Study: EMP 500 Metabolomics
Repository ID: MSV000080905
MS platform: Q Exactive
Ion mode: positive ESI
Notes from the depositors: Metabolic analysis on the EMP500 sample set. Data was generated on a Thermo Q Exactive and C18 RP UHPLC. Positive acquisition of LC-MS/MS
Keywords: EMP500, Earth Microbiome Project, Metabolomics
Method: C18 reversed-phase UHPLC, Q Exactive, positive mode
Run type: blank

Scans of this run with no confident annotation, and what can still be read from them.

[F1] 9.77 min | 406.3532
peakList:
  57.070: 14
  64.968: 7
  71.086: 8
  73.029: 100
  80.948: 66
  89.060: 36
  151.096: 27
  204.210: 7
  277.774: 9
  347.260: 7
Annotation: Ion C22H48NO5+, likely [M+NH4]+ of C22H44O5; structure open. (p = 0.86).
Chance of each structure for C22H44O5 [M+NH4]+: CCCCCCCCCCCCCCCOCCOCCOCCOC=O (in silico) (0.16) | not listed (0.84)
Peak assignments: 57.070 C4H9+ | 71.086 C5H11+ | 73.029 C3H5O2+ | 151.096 C6H15O4+

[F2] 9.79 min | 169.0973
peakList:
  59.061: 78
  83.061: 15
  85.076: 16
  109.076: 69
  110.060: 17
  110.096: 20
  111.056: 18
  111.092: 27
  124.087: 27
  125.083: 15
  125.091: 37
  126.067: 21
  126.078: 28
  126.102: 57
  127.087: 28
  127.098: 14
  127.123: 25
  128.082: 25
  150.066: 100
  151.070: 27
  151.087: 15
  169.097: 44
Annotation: Best ion formula, uncertain: C8H13N2O2+.

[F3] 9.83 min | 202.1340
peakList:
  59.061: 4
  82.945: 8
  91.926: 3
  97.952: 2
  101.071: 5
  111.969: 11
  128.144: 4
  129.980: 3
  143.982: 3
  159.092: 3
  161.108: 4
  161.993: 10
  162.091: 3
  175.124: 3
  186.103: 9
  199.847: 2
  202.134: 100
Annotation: Best ion formula, uncertain: C12H16N3+. The call may need more than this one scan.

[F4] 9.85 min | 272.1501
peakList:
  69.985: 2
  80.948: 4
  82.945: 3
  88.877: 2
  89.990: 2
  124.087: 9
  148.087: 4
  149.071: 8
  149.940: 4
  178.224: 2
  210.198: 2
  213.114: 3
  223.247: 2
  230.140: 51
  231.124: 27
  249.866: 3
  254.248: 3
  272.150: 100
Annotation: Best ion formula, uncertain: C14H18N5O+. This ion alone may not settle the call. (p = 0.86).
Peak assignments: 124.087 C6H10N3+ | 148.087 C8H10N3+ | 149.071 C8H9N2O+ | 213.114 C12H13N4+ (loss of C2H5NO) | 230.140 C12H16N5+ (loss of C2H2O) | 231.124 C12H15N4O+ (loss of C2H3N) | 272.150 C14H18N5O+ (precursor)

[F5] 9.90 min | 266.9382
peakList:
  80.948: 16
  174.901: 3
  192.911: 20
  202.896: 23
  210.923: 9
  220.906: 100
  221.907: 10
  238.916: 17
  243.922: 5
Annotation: Likely inorganic or metal-containing ion. (p = 0.80)

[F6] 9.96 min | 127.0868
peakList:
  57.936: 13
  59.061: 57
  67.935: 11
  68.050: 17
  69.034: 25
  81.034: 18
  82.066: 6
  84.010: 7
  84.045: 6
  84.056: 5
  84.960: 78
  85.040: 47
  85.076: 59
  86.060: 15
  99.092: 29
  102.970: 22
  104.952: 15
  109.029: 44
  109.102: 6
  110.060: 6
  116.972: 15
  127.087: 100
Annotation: Ion C6H11N2O+, likely [M+H]+ of C6H10N2O; structure open. (p = 0.79).
Chance of each structure for C6H10N2O [M+H]+: 2,4-dimethyl-4,5-dihydro-1H-pyrimidin-6-one, CC1=NC(C)CC(=O)N1 (0.23) | 2,5-dimethyl-4,5-dihydro-1H-pyrimidin-6-one, CC1=NCC(C)C(=O)N1 (0.12) | 2-methyl-1,4,5,6-tetrahydro-1,3-diazepin-7-one, CC1=NCCCC(=O)N1 (0.04) | not listed (0.61)
Peak assignments: 59.061 C2H7N2+ (loss of C4H4O) | 68.050 C4H6N+ (loss of C2H5NO) | 69.034 C4H5O+ (loss of C2H6N2) | 81.034 C5H5O+ (loss of CH6N2) | 82.066 C5H8N+ (loss of CH3NO) | 84.045 C4H6NO+ (loss of C2H5N) | 85.040 C3H5N2O+ (loss of C3H6) | 85.076 C4H9N2+ (loss of C2H2O) | 86.060 C4H8NO+ (loss of C2H3N) | 99.092 C5H11N2+ (loss of CO) | 110.060 C6H8NO+ (loss of NH3) | 127.087 C6H11N2O+ (precursor)

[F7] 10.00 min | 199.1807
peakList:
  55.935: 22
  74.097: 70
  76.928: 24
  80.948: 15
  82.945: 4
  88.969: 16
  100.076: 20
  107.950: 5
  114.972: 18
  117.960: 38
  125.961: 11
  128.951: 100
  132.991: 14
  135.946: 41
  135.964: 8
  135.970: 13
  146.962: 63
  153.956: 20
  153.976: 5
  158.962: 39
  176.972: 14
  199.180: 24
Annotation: Best ion formula, uncertain: C11H23N2O+. Some main peaks are unassigned, so the spectrum may be mixed.

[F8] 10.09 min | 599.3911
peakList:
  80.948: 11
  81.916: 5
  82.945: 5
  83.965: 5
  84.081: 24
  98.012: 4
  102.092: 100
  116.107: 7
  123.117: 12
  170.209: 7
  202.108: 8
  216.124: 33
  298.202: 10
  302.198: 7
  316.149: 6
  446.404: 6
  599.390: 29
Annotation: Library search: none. Candidate ion formulas, none certain: C31H55N2O9+, score 0.35.

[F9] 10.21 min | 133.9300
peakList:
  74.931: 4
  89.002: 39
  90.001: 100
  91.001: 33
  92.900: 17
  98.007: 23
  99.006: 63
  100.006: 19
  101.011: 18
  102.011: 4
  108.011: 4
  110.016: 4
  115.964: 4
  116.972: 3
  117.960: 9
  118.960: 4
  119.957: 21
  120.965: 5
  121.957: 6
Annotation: Likely inorganic or metal-containing ion. (p = 0.80)

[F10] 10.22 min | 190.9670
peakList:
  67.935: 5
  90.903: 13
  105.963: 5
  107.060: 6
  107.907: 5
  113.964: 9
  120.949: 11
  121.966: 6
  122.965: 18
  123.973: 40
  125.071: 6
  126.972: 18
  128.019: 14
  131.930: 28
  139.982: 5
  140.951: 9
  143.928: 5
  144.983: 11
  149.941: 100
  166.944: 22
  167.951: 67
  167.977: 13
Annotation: Likely inorganic or metal-containing ion. (p = 0.80)

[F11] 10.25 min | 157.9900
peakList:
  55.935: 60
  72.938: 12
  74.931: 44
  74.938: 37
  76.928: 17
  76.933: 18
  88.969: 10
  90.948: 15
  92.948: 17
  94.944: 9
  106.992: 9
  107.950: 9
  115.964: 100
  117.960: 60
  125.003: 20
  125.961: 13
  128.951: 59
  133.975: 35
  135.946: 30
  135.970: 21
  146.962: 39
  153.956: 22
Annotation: Likely inorganic or metal-containing ion. (p = 0.80)

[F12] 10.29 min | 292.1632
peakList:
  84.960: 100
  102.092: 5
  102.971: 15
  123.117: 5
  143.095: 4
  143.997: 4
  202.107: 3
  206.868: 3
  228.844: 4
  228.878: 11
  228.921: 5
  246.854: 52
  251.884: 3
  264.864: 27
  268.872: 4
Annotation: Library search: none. No confident formula.

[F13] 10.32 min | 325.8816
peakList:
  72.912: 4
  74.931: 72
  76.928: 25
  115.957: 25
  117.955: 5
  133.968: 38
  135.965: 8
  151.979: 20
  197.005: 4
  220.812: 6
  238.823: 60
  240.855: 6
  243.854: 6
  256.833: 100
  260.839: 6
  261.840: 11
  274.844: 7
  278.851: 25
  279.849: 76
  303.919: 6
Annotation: Likely inorganic or metal-containing ion. (p = 0.80)

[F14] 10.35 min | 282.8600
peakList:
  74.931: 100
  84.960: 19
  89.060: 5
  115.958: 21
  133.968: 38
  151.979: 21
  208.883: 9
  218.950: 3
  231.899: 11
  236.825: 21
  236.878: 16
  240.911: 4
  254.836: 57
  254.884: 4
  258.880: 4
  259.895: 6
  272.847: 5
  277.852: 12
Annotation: Likely inorganic or metal-containing ion. (p = 0.80)

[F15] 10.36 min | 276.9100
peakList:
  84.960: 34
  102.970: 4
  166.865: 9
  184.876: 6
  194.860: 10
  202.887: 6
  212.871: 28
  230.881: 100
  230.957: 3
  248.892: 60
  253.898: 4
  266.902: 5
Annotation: Likely inorganic or metal-containing ion. (p = 0.80)

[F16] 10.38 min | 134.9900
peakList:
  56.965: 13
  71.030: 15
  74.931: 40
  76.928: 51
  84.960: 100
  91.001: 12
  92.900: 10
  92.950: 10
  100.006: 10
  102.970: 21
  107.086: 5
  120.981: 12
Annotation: Likely inorganic or metal-containing ion. (p = 0.80)

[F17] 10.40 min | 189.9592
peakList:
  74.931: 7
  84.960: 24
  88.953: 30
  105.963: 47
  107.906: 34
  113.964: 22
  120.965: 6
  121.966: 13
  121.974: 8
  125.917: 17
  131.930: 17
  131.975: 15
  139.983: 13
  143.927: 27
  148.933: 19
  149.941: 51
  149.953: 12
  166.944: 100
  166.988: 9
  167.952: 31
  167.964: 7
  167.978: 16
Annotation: Likely inorganic or metal-containing ion. (p = 0.80)

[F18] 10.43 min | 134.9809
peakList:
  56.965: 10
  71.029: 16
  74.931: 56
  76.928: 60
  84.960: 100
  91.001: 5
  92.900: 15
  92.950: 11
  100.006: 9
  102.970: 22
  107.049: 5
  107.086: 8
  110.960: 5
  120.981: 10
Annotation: Likely inorganic or metal-containing ion. (p = 0.80)

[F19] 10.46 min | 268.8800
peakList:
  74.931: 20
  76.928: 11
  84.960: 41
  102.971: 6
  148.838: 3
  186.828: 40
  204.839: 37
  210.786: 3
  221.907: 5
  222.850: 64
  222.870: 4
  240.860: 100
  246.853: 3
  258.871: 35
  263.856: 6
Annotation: Likely inorganic or metal-containing ion. (p = 0.80)

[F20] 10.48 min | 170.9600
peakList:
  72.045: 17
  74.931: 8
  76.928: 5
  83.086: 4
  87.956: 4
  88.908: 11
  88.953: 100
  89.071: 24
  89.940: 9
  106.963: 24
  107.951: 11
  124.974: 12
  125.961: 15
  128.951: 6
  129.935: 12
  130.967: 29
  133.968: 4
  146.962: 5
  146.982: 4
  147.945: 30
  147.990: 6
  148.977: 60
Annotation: Likely inorganic or metal-containing ion. (p = 0.80)

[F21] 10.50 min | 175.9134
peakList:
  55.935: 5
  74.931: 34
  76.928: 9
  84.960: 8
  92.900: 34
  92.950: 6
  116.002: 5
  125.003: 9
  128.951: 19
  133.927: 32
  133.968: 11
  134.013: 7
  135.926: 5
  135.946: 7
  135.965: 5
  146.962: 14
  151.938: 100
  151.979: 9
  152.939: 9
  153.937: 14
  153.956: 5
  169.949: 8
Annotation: Likely inorganic or metal-containing ion. (p = 0.80)

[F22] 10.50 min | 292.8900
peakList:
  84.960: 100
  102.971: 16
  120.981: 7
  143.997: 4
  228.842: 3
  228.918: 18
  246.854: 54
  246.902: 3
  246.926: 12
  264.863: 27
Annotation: Likely inorganic or metal-containing ion. (p = 0.80)
